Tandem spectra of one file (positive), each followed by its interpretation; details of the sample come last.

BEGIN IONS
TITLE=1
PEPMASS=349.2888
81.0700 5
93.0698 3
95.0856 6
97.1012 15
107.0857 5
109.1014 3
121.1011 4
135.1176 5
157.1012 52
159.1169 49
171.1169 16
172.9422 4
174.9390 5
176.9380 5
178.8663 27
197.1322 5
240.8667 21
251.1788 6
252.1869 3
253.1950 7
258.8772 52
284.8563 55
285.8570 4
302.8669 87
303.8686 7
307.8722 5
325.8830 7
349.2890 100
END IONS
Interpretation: Composition C26H37+; not identified further. Another ion of the same compound would help confirm this. Much of the strong signal is not assigned to this ion.

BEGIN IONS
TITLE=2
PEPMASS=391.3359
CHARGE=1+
80.9476 3
81.0700 8 C6H9+
83.0857 27 C6H11+
93.0700 7 C7H9+
95.0856 5 C7H11+
97.1013 5 C7H13+
107.0857 8 C8H11+
109.1015 4 C8H13+
121.1012 5 C9H13+
135.1170 4 C10H15+
142.0780 3
149.0235 24
149.1326 8 C11H17+
155.0853 2
157.1012 74 C12H13+
159.1169 47 C12H15+
171.1169 10 C13H15+
173.1329 3
183.1171 4 C14H15+
185.1327 3
197.1330 5 C15H17+
199.1481 3
211.1490 3
237.1625 3
251.1795 6 C19H23+
252.1872 3
253.1948 5 C19H25+
391.3360 100 precursor
END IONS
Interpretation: Tentative composition C29H43+. Another ion of the same compound would help confirm this. (p = 0.75).

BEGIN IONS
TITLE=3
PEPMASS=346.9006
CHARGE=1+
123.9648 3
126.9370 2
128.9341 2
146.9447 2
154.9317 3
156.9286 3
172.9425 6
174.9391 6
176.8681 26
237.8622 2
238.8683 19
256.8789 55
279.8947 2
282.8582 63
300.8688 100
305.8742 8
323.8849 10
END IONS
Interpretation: Reads as inorganic or metal-containing ion. (p = 0.80).

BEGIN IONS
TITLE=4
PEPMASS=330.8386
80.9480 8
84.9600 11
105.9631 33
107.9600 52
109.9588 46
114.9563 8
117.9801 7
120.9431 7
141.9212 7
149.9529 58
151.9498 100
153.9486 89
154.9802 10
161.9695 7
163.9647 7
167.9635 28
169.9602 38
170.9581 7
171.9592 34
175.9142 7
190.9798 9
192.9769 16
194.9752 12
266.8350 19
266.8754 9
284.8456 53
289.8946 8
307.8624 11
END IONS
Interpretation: Reads as inorganic or metal-containing ion. (p = 0.80).

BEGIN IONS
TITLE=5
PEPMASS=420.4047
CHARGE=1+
83.0856 3
85.1013 16 C6H13+
89.0598 100
97.1016 4
107.0703 7 C4H11O3+
111.1166 2
133.0862 25
151.0967 66 C6H15O4+
403.3790 12 C24H51O4+ loss of NH3
END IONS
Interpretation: [M+NH4]+ of C24H50O4; a weak lead is 2-[2-(2-octadecoxyethoxy)ethoxy]ethanol, CCCCCCCCCCCCCCCCCCOCCOCCOCCO or something close to it. Class: Organooxygen compounds. (p = 0.66).
Chance of each structure for C24H50O4 [M+NH4]+: 2-[2-(2-octadecoxyethoxy)ethoxy]ethanol, CCCCCCCCCCCCCCCCCCOCCOCCOCCO: 0.66 | CC(C)CCCCCCCCCCCCCCCOCCOCCOCCO (in silico): 0.03 | none of these: 0.31

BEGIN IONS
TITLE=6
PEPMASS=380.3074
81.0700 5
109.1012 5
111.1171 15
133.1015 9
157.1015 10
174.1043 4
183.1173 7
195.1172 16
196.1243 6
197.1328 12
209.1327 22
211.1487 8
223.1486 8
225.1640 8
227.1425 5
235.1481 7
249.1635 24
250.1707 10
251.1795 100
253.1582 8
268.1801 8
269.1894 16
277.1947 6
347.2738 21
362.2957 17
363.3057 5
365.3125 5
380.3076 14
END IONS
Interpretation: No confident formula. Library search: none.

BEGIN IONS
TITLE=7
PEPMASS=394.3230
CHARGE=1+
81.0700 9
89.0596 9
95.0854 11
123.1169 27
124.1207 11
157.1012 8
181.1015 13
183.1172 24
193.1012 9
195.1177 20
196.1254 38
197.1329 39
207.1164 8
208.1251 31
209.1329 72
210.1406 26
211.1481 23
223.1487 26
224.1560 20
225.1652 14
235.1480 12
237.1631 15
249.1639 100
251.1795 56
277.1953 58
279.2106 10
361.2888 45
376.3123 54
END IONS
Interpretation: Precursor loses H2O to 376.3123. No confident formula. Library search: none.

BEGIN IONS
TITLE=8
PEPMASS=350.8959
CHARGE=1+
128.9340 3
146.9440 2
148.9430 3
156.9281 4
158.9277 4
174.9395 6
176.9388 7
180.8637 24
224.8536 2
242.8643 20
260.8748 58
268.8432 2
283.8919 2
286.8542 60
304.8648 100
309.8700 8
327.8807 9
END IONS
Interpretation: Reads as inorganic or metal-containing ion. (p = 0.80).

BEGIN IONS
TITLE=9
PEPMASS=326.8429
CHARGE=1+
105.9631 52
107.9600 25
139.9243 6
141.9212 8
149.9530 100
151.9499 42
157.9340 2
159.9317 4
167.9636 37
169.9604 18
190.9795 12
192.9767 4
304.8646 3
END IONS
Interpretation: Reads as inorganic or metal-containing ion. (p = 0.80).

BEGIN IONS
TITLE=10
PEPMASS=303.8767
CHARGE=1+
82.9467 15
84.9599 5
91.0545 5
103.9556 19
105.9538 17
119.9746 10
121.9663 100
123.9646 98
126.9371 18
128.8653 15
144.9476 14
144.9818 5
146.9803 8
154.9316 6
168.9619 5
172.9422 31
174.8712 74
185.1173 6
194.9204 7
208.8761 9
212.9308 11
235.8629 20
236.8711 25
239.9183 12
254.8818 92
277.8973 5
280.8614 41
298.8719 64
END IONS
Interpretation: Reads as inorganic or metal-containing ion. (p = 0.80).

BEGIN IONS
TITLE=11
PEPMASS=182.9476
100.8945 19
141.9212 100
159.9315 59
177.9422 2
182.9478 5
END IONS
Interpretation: Reads as inorganic or metal-containing ion. (p = 0.80).

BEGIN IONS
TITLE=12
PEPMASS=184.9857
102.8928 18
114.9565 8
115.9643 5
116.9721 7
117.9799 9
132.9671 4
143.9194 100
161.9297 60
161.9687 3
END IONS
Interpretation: Reads as inorganic or metal-containing ion. (p = 0.80).

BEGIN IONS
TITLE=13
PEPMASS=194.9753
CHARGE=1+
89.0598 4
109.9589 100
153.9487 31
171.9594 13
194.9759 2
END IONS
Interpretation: Reads as inorganic or metal-containing ion. (p = 0.80).

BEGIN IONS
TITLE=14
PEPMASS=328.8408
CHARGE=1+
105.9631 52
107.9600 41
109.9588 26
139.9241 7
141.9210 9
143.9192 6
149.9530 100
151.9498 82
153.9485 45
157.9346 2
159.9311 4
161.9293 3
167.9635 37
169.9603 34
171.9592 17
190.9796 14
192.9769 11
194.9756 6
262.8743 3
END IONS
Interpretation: Reads as inorganic or metal-containing ion. (p = 0.80).

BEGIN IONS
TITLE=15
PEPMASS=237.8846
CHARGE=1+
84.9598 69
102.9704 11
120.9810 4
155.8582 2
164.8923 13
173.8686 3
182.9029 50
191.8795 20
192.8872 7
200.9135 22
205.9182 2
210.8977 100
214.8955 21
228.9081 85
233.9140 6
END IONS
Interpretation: Reads as inorganic or metal-containing ion. (p = 0.80).

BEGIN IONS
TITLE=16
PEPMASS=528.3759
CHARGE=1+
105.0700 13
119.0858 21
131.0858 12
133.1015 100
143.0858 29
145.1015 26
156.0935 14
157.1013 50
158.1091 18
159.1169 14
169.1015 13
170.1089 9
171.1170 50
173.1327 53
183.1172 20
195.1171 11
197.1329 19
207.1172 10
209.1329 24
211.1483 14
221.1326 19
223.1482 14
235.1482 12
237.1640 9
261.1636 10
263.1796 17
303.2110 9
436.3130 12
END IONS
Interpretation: No confident formula. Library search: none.

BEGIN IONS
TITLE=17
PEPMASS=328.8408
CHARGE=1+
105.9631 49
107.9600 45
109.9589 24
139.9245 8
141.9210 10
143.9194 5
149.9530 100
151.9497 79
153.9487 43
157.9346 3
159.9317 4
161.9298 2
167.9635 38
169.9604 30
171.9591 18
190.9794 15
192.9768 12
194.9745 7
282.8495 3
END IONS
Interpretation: Reads as inorganic or metal-containing ion. (p = 0.80).

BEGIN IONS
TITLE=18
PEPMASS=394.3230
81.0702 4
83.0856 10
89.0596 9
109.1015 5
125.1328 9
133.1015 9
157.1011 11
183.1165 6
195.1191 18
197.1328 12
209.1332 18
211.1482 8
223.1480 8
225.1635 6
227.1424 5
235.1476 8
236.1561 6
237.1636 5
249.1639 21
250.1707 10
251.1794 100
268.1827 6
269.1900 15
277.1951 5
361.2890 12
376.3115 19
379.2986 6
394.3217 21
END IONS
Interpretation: No confident formula. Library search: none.

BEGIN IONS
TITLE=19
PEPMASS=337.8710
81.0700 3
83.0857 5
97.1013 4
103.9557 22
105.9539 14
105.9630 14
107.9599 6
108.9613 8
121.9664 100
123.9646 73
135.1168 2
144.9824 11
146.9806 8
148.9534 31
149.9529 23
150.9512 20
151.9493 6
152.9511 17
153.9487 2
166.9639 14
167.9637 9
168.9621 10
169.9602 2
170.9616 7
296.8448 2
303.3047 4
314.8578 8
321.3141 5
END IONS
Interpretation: Reads as inorganic or metal-containing ion. (p = 0.80).

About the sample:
Mass spectrometer: Q Exactive
Study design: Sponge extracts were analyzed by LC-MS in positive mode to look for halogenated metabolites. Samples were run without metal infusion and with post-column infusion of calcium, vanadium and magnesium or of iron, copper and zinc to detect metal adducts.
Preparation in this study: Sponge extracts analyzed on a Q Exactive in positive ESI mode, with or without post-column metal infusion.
Method: positive mode, Fe/Cu/Zn infusion
Material: sponge extract
Dataset: 06102022 QE pos-mode
Tags: sponge, metal, halogen
Repository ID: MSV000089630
